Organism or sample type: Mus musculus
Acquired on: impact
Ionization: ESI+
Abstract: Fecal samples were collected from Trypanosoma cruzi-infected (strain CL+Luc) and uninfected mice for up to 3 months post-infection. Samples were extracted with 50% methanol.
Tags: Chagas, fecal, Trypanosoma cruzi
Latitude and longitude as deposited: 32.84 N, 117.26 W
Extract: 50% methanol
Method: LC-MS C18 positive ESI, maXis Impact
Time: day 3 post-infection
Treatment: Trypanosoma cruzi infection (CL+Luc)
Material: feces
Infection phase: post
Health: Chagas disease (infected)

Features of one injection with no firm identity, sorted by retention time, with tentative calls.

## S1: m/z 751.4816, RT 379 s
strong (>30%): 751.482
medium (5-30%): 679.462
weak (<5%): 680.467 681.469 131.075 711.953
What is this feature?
Tentative composition C36H72NaO14+. This ion alone may not settle the call. (p = 0.70)

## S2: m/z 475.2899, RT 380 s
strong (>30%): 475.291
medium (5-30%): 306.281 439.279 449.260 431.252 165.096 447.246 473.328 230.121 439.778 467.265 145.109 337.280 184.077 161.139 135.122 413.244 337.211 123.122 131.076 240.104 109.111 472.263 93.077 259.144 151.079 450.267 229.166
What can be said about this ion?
Fragments with one fitting formula: 161.139 C6H17N4O+. No confident formula. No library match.

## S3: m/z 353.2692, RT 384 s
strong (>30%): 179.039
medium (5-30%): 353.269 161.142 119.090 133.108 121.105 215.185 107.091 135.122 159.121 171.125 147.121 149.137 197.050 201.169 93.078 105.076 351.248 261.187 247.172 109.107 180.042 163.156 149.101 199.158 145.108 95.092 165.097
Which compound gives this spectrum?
Tentative composition C21H37O4+. This scan alone may not settle the call. Much of the strong signal is not assigned to this ion.
